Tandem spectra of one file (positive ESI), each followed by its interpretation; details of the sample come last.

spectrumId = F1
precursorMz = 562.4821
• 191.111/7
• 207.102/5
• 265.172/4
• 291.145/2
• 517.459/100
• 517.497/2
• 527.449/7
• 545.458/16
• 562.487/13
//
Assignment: Mass differences fit NH3 to 545.458. Formula candidates: C35H64NO4+ (73% of fragment height). The first would be C35H60O4 as [M+NH4]+. Assuming C35H64NO4+: fragments: 545.458 C35H61O4+, 527.449 C35H59O3+, 517.459 C34H61O3+, 207.102 C12H15O3+. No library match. Elutes at 7.6 min.

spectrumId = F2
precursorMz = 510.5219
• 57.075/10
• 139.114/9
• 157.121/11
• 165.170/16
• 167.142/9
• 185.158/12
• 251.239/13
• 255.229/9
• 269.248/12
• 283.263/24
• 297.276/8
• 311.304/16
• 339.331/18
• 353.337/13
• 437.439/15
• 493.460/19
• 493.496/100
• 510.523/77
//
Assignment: Best ion formula, uncertain: C33H68NO2+. Elutes at 7.6 min.
Possible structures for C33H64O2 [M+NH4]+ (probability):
  Tritriacontane-16,18-dione, CCCCCCCCCCCCCCCC(=O)CC(=O)CCCCCCCCCCCCCCC, p=21%
  pentadecyl (Z)-octadec-9-enoate, CCCCCCCCC=CCCCCCCCC(=O)OCCCCCCCCCCCCCCC, p=8%
  Tritriacontane-12,14-dione, CCCCCCCCCCCCCCCCCCCC(=O)CC(=O)CCCCCCCCCCC, p=3%
  not listed, p=68%
Annotated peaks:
  167.142 = C11H19O+
  269.248 = C17H33O2+
  283.263 = C18H35O2+
  493.496 = C33H65O2+ (NH3 lost)
  510.523 = C33H68NO2+ precursor

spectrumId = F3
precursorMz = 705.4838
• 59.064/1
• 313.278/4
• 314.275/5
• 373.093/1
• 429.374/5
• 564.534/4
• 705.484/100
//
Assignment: Best ion formula, uncertain: C43H70KO5+. This ion alone may not settle the call. Elutes at 7.6 min.

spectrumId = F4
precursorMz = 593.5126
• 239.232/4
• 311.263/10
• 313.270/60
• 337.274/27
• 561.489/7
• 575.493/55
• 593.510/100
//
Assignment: Composition C37H69O5+; not identified further. Elutes at 7.7 min.

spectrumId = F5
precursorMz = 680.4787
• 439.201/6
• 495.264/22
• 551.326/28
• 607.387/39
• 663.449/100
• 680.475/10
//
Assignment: Likely Tris(2,4-di-tert-butylphenyl)phosphate, CC(C)(C)c1ccc(OP(=O)(Oc2ccc(C(C)(C)C)cc2C(C)(C)C)Oc2ccc(C(C)(C)C)cc2C(C)(C)C)c(C(C)(C)C)c1 or a close isomer (C42H63O4P, [M+NH4]+). Elutes at 7.7 min.
Possible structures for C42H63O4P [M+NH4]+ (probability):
  Tris(2,4-di-tert-butylphenyl)phosphate, CC(C)(C)c1ccc(OP(=O)(Oc2ccc(C(C)(C)C)cc2C(C)(C)C)Oc2ccc(C(C)(C)C)cc2C(C)(C)C)c(C(C)(C)C)c1, p=36%
  tris(3,5-ditert-butylphenyl) phosphate, CC(C)(C)c1cc(OP(=O)(Oc2cc(C(C)(C)C)cc(C(C)(C)C)c2)Oc2cc(C(C)(C)C)cc(C(C)(C)C)c2)cc(C(C)(C)C)c1, p=4%
  not listed, p=60%
Annotated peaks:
  439.201 = C26H32O4P+
  495.264 = C30H40O4P+
  551.326 = C34H48O4P+
  607.387 = C38H56O4P+ (C4H11N lost)
  663.449 = C42H64O4P+ (NH3 lost)
  680.475 = C42H67NO4P+ precursor

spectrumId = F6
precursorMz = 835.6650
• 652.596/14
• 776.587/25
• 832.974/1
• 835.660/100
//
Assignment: Best ion formula, uncertain: C47H93N2NaO6P+. This scan alone may not settle the call. Elutes at 7.7 min.

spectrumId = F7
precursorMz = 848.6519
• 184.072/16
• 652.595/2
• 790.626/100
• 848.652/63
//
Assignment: Best ion formula, uncertain: C50H91NO7P+. Elutes at 7.7 min.
Annotated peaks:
  184.072 = C5H15NO4P+
  790.626 = C48H87O6P+•
  848.652 = C50H91NO7P+ precursor

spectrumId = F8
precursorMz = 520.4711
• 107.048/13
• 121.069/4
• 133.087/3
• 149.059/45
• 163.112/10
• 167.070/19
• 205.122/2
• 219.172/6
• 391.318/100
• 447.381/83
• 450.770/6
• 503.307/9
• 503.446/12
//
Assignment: Tentatively hexadecyl 3-(3,5-ditert-butyl-4-hydroxyphenyl)propanoate, CCCCCCCCCCCCCCCCOC(=O)CCc1cc(C(C)(C)C)c(O)c(C(C)(C)C)c1 or a related isomer (C33H58O3, [M+NH4]+). Class: Fatty Acyls. Elutes at 7.7 min.
Possible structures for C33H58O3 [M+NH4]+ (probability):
  hexadecyl 3-(3,5-ditert-butyl-4-hydroxyphenyl)propanoate, CCCCCCCCCCCCCCCCOC(=O)CCc1cc(C(C)(C)C)c(O)c(C(C)(C)C)c1, p=61%
  hexadecyl 3-(2,3-ditert-butyl-4-hydroxyphenyl)propanoate, CCCCCCCCCCCCCCCCOC(=O)CCc1ccc(O)c(C(C)(C)C)c1C(C)(C)C, p=7%
  not listed, p=32%
Annotated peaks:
  149.059 = C9H9O2+
  163.112 = C11H15O+
  167.070 = C9H11O3+
  391.318 = C25H43O3+
  447.381 = C29H51O3+ (C4H11N lost)
  503.446 = C33H59O3+ (NH3 lost)

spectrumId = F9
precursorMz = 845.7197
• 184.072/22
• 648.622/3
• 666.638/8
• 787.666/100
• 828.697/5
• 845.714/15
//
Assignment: Probably HexCer 42:1;O3, C48H93NO9, as [M+NH4]+. This scan alone may not settle the call. Elutes at 7.7 min.
Annotated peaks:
  184.072 = C9H12O4+•
  666.638 = C42H84NO4+
  787.666 = C46H91O9+ (C2H6N2 lost)
  828.697 = C48H94NO9+ (NH3 lost)
  845.714 = C48H97N2O9+ precursor

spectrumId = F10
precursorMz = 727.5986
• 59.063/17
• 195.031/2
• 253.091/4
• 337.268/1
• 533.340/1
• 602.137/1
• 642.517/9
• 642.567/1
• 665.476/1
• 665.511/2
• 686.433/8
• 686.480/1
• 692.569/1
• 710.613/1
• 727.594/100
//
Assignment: Best ion formula, uncertain: C45H79N2O5+. This ion alone may not settle the call. Elutes at 7.8 min.

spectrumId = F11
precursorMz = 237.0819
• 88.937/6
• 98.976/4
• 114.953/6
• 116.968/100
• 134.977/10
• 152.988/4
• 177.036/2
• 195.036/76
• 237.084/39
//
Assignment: Likely calcium adduct ion: CaC8H21O3S+. Elutes at 7.9 min.

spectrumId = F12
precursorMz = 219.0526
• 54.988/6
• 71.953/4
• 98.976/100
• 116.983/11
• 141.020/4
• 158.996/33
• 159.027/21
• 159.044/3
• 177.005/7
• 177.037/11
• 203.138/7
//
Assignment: Likely metal adduct ion. Elutes at 8.0 min.

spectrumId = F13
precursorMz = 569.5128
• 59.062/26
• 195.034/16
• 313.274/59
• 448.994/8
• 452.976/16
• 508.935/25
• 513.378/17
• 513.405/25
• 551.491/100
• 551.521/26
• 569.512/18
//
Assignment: Best ion formula, uncertain: C35H69O5+. Elutes at 8.0 min.

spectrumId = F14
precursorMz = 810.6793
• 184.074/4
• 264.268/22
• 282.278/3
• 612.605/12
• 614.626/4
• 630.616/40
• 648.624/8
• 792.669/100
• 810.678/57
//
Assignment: A weak lead: HexCer 42:2;O2, C48H91NO8, [M+H]+. Elutes at 8.0 min.
Annotated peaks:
  264.268 = C18H34N+
  630.616 = C42H80NO2+
  792.669 = C48H90NO7+ (H2O lost)
  810.678 = C48H92NO8+ precursor

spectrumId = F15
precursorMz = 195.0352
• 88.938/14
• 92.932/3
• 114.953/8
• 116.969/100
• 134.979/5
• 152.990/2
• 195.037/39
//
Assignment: Likely inorganic or metal-containing ion. Elutes at 8.0 min.

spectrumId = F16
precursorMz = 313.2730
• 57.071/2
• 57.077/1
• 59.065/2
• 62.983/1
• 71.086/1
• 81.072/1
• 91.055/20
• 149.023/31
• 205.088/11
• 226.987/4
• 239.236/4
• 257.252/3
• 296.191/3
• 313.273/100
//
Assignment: Composition C19H37O3+; not identified further. Possibly formed in the source. Elutes at 8.0 min.

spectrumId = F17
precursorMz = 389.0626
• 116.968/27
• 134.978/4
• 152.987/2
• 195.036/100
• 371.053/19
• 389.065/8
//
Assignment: The ion at 195.036 would be the monomer if this is a proton-bound dimer. Mass differences fit H2O to 371.053. No formula scored well. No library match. Elutes at 8.0 min.

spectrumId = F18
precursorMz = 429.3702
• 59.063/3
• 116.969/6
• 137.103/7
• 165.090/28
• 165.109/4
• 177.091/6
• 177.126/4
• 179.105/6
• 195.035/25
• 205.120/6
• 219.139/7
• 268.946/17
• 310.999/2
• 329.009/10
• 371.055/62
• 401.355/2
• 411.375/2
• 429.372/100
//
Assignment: Best ion formula, uncertain: C29H49O2+. This spectrum alone may not be enough to confirm it. Elutes at 8.0 min.

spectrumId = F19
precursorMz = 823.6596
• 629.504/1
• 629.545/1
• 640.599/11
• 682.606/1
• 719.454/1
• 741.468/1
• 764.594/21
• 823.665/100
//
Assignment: Composition C46H93N2NaO6P+; not identified further. Class: Sphingolipids. Elutes at 8.0 min.
Annotated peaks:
  764.594 = C43H84NNaO6P+ (C3H9N lost)
  823.665 = C46H93N2NaO6P+ precursor

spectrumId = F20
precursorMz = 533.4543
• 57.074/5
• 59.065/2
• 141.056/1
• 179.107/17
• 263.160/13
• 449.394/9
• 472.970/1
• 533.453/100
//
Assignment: Best ion formula, uncertain: C34H61O4+. This scan alone may not settle the call. Elutes at 8.1 min.

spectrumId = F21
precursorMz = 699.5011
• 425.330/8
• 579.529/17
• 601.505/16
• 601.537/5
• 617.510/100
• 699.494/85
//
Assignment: Likely inorganic or metal-containing ion. Elutes at 8.1 min.

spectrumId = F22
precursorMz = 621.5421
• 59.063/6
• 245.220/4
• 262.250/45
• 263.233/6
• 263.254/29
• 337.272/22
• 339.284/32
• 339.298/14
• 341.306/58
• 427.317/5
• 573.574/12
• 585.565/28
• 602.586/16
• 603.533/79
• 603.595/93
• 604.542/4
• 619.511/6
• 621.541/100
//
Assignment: Composition C39H73O5+; not identified further. This ion alone may not settle the call. Elutes at 8.2 min.

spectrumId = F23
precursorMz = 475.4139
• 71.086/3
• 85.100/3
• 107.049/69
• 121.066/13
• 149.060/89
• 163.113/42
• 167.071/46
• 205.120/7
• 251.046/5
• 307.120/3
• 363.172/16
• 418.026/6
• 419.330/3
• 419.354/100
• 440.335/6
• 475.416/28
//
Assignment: Tentatively octadecyl 3-(3-tert-butyl-4-hydroxyphenyl)propanoate, CCCCCCCCCCCCCCCCCCOC(=O)CCc1ccc(O)c(C(C)(C)C)c1 or a related isomer (C31H54O3, [M+H]+). Class: Fatty Acyls. Elutes at 8.2 min.
Possible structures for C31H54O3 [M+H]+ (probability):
  octadecyl 3-(3-tert-butyl-4-hydroxyphenyl)propanoate, CCCCCCCCCCCCCCCCCCOC(=O)CCc1ccc(O)c(C(C)(C)C)c1, p=58%
  tetradecyl 3-(3,5-ditert-butyl-4-hydroxyphenyl)propanoate, CCCCCCCCCCCCCCOC(=O)CCc1cc(C(C)(C)C)c(O)c(C(C)(C)C)c1, p=6%
  octadecan-2-yl 3-(3-tert-butyl-4-hydroxyphenyl)propanoate, CCCCCCCCCCCCCCCCC(C)OC(=O)CCc1ccc(O)c(C(C)(C)C)c1, p=4%
  octadecyl 3-(2-tert-butyl-4-hydroxyphenyl)propanoate, CCCCCCCCCCCCCCCCCCOC(=O)CCc1ccc(O)cc1C(C)(C)C, p=4%
  not listed, p=28%
Annotated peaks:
  107.049 = C7H7O+
  149.060 = C9H9O2+
  163.113 = C11H15O+
  167.071 = C9H11O3+
  419.354 = C27H47O3+ (C4H8 lost)
  475.416 = C31H55O3+ precursor

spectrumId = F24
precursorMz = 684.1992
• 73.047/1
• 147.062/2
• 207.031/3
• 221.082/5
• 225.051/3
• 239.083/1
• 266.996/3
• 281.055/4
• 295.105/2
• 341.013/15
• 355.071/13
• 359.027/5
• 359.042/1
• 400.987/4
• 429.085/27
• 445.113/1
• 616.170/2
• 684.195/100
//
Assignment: Likely siloxane background ion. Elutes at 8.2 min.

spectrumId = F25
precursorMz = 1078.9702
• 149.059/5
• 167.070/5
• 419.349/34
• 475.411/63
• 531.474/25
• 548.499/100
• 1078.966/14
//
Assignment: Best ion formula, uncertain: C70H128NO6+. This ion alone may not settle the call. Much of the strong signal is not assigned to this ion. Elutes at 8.2 min.

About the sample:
Source: Mus musculus
Sample: genotype: db/db diabetic; method: positive ion mode; health: diabetic; material: Plasma
Dataset: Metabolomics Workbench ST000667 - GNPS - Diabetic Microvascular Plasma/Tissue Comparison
Keywords: Metabolomics Workbench, ST000667, MS analysis
